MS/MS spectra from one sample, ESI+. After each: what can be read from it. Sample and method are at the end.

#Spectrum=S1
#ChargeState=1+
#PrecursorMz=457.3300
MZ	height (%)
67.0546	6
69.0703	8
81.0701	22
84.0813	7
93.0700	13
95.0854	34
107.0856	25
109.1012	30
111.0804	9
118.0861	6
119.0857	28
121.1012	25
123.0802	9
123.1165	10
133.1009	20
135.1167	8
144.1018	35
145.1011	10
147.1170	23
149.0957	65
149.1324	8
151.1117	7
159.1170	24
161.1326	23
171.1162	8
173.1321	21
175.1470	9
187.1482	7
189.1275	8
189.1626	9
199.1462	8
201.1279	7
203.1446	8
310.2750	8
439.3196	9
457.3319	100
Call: Mass differences fit H2O to 439.3196. By mass alone: 173.1321 C13H17+, 171.1162 C13H15+, 161.1326 C12H17+, 159.1170 C12H15+, 151.1117 C10H15O+, 149.1324 C11H17+, 147.1170 C11H15+, 145.1011 C11H13+, 144.1018 C7H14NO2+, 135.1167 C10H15+, 133.1009 C10H13+, 123.1165 C9H15+, 123.0802 C8H11O+, 121.1012 C9H13+, 119.0857 C9H11+, 118.0861 C5H12NO2+, 111.0804 C7H11O+, 109.1012 C8H13+, 107.0856 C8H11+, 95.0854 C7H11+, 93.0700 C7H9+, 84.0813 C5H10N+, 81.0701 C6H9+, 69.0703 C5H9+, 67.0546 C5H7+. Retention 4.5 min.

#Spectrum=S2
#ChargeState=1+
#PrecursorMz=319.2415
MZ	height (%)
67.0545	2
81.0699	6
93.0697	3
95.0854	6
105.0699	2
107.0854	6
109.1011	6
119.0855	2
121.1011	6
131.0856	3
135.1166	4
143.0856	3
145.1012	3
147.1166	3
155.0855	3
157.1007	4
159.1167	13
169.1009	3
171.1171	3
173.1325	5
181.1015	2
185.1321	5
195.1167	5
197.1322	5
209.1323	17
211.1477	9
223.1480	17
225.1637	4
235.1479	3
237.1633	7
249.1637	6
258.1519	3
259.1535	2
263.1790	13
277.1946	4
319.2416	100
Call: Tentative composition C24H31+. This scan alone may not settle the call. Retention 4.5 min.
Annotated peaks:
  319.2416 = precursor
  277.1946 = C21H25+ loss of C3H6
  263.1790 = C20H23+ loss of C4H8
  249.1637 = C19H21+ loss of C5H10
  237.1633 = C18H21+ loss of C6H10
  235.1479 = C18H19+ loss of C6H12
  225.1637 = C17H21+ loss of C7H10
  223.1480 = C17H19+ loss of C7H12
  211.1477 = C16H19+
  209.1323 = C16H17+
  197.1322 = C15H17+
  195.1167 = C15H15+
  185.1321 = C14H17+
  181.1015 = C14H13+
  173.1325 = C13H17+
  171.1171 = C13H15+
  169.1009 = C13H13+
  159.1167 = C12H15+
  157.1007 = C12H13+
  155.0855 = C12H11+
  147.1166 = C11H15+
  145.1012 = C11H13+
  143.0856 = C11H11+
  135.1166 = C10H15+
  131.0856 = C10H11+
  121.1011 = C9H13+
  119.0855 = C9H11+
  109.1011 = C8H13+
  107.0854 = C8H11+
  105.0699 = C8H9+
  95.0854 = C7H11+
  93.0697 = C7H9+
  81.0699 = C6H9+
  67.0545 = C5H7+

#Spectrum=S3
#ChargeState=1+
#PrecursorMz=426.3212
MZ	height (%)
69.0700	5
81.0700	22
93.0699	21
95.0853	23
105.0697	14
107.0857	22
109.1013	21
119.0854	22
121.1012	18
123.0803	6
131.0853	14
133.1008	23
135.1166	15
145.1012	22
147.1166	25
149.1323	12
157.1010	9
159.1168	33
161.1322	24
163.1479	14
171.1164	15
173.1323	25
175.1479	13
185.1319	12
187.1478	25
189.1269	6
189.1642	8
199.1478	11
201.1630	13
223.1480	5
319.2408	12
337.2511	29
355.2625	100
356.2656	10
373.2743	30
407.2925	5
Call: [M+NH4]+ of C24H40O5, probably Muricholic acid, CC(CCC(=O)O)C1CCC2C3C(O)C(O)C4CC(O)CCC4(C)C3CCC12C. Retention 4.6 min.
Chance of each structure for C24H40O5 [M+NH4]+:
  Muricholic acid, CC(CCC(=O)O)C1CCC2C3C(O)C(O)C4CC(O)CCC4(C)C3CCC12C (0.71)
  CC(CCC(=O)O)C1CCC2C3C(O)CC4CC(O)CCC4(C)C3C(O)CC12C (0.05)
  not listed (0.24)
Annotated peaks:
  373.2743 = C24H37O3+ loss of 2 H2O + NH3
  355.2625 = C24H35O2+ loss of H9NO3
  337.2511 = C24H33O+ loss of H11NO4
  223.1480 = C17H19+
  201.1630 = C15H21+
  199.1478 = C15H19+
  189.1642 = C14H21+
  189.1269 = C13H17O+
  187.1478 = C14H19+
  185.1319 = C14H17+
  175.1479 = C13H19+
  173.1323 = C13H17+
  171.1164 = C13H15+
  163.1479 = C12H19+
  161.1322 = C12H17+
  159.1168 = C12H15+
  157.1010 = C12H13+
  149.1323 = C11H17+
  147.1166 = C11H15+
  145.1012 = C11H13+
  135.1166 = C10H15+
  133.1008 = C10H13+
  131.0853 = C10H11+
  123.0803 = C8H11O+
  121.1012 = C9H13+
  119.0854 = C9H11+
  109.1013 = C8H13+
  107.0857 = C8H11+
  105.0697 = C8H9+
  95.0853 = C7H11+
  93.0699 = C7H9+
  81.0700 = C6H9+
  69.0700 = C5H9+

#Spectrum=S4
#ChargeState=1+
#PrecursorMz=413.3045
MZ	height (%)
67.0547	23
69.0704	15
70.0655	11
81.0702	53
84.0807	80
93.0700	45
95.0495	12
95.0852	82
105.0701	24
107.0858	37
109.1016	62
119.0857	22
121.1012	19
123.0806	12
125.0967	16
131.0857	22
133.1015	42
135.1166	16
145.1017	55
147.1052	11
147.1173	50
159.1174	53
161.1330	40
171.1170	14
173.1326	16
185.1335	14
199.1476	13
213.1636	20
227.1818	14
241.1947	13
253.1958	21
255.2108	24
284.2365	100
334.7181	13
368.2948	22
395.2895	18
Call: By mass alone: 173.1326 C13H17+, 171.1170 C13H15+, 161.1330 C12H17+, 159.1174 C12H15+, 147.1173 C11H15+, 145.1017 C11H13+, 135.1166 C10H15+, 133.1015 C10H13+, 131.0857 C10H11+, 125.0967 C8H13O+, 123.0806 C8H11O+, 121.1012 C9H13+, 119.0857 C9H11+, 109.1016 C8H13+, 107.0858 C8H11+, 105.0701 C8H9+, 95.0852 C7H11+, 95.0495 C6H7O+, 93.0700 C7H9+, 84.0807 C5H10N+, 81.0702 C6H9+, 70.0655 C4H8N+, 69.0704 C5H9+, 67.0547 C5H7+. Retention 4.5 min.

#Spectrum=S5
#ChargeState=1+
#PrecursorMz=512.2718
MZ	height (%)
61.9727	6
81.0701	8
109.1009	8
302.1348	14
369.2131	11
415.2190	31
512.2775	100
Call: By mass alone: 109.1009 C8H13+, 81.0701 C6H9+. Retention 4.6 min.

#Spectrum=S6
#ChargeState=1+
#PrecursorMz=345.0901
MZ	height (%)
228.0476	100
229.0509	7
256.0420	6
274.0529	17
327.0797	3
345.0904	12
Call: Ion C17H17N2O4S+, likely [M+H]+ of C17H16N2O4S; structure open. This scan alone may not settle the call. Retention 4.4 min.
Annotated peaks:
  345.0904 = precursor
  274.0529 = C14H12NO3S+ loss of C3H5NO
  256.0420 = C14H10NO2S+ loss of C3H7NO2
  228.0476 = C13H10NOS+

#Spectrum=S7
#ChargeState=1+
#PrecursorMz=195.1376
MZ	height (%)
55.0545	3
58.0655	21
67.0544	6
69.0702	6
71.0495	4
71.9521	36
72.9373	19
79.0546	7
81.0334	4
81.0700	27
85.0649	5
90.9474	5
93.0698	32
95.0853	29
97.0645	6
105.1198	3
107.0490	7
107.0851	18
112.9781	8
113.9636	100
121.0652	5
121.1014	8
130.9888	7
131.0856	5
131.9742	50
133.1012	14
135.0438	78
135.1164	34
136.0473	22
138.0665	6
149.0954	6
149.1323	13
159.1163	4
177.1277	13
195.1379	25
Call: Ion C12H19O2+, likely [M+H]+ of C12H18O2; structure open. Retention 4.4 min.

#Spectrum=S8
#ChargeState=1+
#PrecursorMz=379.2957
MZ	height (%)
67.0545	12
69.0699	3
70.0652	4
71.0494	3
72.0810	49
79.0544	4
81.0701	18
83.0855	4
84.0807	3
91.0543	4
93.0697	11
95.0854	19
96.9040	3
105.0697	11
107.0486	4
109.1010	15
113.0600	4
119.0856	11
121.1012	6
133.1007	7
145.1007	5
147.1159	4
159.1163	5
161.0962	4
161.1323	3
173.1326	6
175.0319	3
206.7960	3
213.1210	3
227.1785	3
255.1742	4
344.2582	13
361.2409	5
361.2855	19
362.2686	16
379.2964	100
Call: Ion C22H39N2O3+, likely [M+H]+ of C22H38N2O3; structure open. Retention 4.5 min.
Annotated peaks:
  379.2964 = precursor
  362.2686 = C22H36NO3+ loss of NH3
  361.2855 = C22H37N2O2+ loss of H2O
  344.2582 = C22H34NO2+ loss of H2O + NH3
  173.1326 = C13H17+
  161.1323 = C12H17+
  161.0962 = C11H13O+
  159.1163 = C12H15+
  147.1159 = C11H15+
  145.1007 = C11H13+
  133.1007 = C10H13+
  121.1012 = C9H13+
  119.0856 = C9H11+
  113.0600 = C6H9O2+
  109.1010 = C8H13+
  107.0486 = C7H7O+
  105.0697 = C8H9+
  95.0854 = C7H11+
  93.0697 = C7H9+
  91.0543 = C7H7+
  84.0807 = C5H10N+
  83.0855 = C6H11+
  81.0701 = C6H9+
  79.0544 = C6H7+
  72.0810 = C4H10N+
  71.0494 = C4H7O+
  70.0652 = C4H8N+
  69.0699 = C5H9+
  67.0545 = C5H7+

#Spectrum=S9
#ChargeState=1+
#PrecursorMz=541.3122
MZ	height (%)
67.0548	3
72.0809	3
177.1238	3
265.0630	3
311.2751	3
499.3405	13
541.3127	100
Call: Tentative composition C30H46NaO7+. Another ion of the same compound would help confirm this. Retention 4.4 min.

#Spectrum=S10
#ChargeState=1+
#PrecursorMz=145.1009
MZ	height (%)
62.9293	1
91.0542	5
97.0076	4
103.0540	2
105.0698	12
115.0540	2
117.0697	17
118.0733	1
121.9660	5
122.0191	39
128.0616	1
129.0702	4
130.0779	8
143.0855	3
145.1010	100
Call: The ion is C11H13+. Retention 4.5 min.

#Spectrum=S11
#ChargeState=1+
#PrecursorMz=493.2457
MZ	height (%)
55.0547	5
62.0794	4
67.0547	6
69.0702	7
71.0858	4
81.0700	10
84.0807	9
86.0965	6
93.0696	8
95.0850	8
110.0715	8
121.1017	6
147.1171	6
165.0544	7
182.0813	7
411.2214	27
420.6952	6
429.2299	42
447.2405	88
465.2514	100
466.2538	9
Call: Mass differences fit CO to 465.2514, CH2O2 to 447.2405, CH2O2 + H2O to 429.2299. By mass alone: 147.1171 C11H15+, 121.1017 C9H13+, 95.0850 C7H11+, 93.0696 C7H9+, 86.0965 C5H12N+, 84.0807 C5H10N+, 81.0700 C6H9+, 69.0702 C5H9+, 67.0547 C5H7+. Retention 4.5 min.

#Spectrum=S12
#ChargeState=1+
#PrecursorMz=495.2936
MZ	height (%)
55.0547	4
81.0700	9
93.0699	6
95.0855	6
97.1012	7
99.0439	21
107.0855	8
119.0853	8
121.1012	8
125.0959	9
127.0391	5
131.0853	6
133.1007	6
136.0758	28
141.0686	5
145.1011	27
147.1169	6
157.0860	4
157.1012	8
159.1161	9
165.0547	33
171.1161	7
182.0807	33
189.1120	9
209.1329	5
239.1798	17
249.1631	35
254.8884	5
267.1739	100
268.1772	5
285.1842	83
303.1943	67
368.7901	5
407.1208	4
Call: Ion C27H43O8+, likely [M+H]+ of C27H42O8; structure open. This scan alone may not settle the call. Retention 4.4 min.
Annotated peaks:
  303.1943 = C19H27O3+
  285.1842 = C19H25O2+
  267.1739 = C19H23O+
  249.1631 = C19H21+
  239.1798 = C18H23+
  209.1329 = C16H17+
  189.1120 = C9H17O4+
  171.1161 = C13H15+
  165.0547 = C9H9O3+
  159.1161 = C12H15+
  157.1012 = C12H13+
  157.0860 = C8H13O3+
  147.1169 = C11H15+
  145.1011 = C11H13+
  133.1007 = C10H13+
  131.0853 = C10H11+
  127.0391 = C6H7O3+
  125.0959 = C8H13O+
  121.1012 = C9H13+
  119.0853 = C9H11+
  107.0855 = C8H11+
  99.0439 = C5H7O2+
  97.1012 = C7H13+
  95.0855 = C7H11+
  93.0699 = C7H9+
  81.0700 = C6H9+
  55.0547 = C4H7+

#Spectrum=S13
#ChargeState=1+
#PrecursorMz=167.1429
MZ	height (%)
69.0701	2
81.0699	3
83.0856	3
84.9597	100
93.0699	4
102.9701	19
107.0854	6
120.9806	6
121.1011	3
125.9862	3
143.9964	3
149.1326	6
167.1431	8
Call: The ion is C11H19O+. Much of the strong signal is not assigned to this ion. Retention 4.5 min.

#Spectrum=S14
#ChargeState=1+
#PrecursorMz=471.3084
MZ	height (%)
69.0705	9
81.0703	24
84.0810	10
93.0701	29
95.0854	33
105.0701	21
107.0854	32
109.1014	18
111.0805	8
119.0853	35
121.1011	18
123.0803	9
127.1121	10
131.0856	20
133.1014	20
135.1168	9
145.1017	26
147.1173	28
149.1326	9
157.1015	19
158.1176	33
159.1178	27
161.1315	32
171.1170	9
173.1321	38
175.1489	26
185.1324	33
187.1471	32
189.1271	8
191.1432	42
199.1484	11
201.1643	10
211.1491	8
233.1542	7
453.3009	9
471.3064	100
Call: By mass alone: 173.1321 C13H17+, 171.1170 C13H15+, 158.1176 C8H16NO2+, 157.1015 C12H13+, 149.1326 C11H17+, 147.1173 C11H15+, 145.1017 C11H13+, 135.1168 C10H15+, 133.1014 C10H13+, 131.0856 C10H11+, 127.1121 C8H15O+, 123.0803 C8H11O+, 121.1011 C9H13+, 119.0853 C9H11+, 111.0805 C7H11O+, 109.1014 C8H13+, 107.0854 C8H11+, 105.0701 C8H9+, 95.0854 C7H11+, 93.0701 C7H9+, 84.0810 C5H10N+, 81.0703 C6H9+, 69.0705 C5H9+. Retention 4.4 min.

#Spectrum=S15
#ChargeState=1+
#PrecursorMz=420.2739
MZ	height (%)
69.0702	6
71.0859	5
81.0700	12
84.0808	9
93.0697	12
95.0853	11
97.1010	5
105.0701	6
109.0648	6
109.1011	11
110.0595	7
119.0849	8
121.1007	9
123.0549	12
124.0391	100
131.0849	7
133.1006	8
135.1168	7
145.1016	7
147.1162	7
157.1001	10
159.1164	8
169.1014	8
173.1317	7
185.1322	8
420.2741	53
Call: Candidate ion formulas, none certain: C24H38NO5+, score 0.88. Under C24H38NO5+: assigned ions: 185.1322 C14H17+, 173.1317 C13H17+, 169.1014 C13H13+, 159.1164 C12H15+, 157.1001 C12H13+, 147.1162 C11H15+, 145.1016 C11H13+, 135.1168 C10H15+, 133.1006 C10H13+, 131.0849 C10H11+, 121.1007 C9H13+, 119.0849 C9H11+, 109.1011 C8H13+, 109.0648 C7H9O+, 105.0701 C8H9+, 97.1010 C7H13+, 95.0853 C7H11+, 93.0697 C7H9+, 81.0700 C6H9+, 71.0859 C5H11+, 69.0702 C5H9+. Retention 4.5 min.

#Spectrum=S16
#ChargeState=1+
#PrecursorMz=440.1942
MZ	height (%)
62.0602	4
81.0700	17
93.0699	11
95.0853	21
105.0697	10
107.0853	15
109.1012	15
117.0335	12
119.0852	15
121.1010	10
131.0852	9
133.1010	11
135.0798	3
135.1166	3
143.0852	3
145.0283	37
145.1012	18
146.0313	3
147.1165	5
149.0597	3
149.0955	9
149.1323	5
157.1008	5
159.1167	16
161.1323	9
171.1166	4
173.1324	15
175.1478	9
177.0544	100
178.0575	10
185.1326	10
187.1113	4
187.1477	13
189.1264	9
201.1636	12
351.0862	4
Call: Candidate ion formulas, none certain: C20H31N3O6P+, score 0.16; C21H31ClN3O5+, score 0.08. By mass alone: 173.1324 C13H17+, 161.1323 C12H17+, 159.1167 C12H15+, 149.1323 C11H17+, 147.1165 C11H15+, 145.1012 C11H13+, 133.1010 C10H13+, 131.0852 C10H11+, 121.1010 C9H13+, 119.0852 C9H11+, 109.1012 C8H13+, 107.0853 C8H11+, 105.0697 C8H9+, 95.0853 C7H11+, 93.0699 C7H9+, 81.0700 C6H9+. Retention 4.5 min.

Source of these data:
Sample origin: Mus musculus
Mass spectrometer: Q Exactive
Sample: sleep: ad libitum; treatment: BBS (control); latitude and longitude as deposited: 42.06 N, 87.67 W; method: C18 reverse phase, positive mode, Q Exactive; strain: C57BL/6N; time: pre sleep deprivation; extract: methanol-water (1:1); material: stool
Data set: ONR Primary - Stool
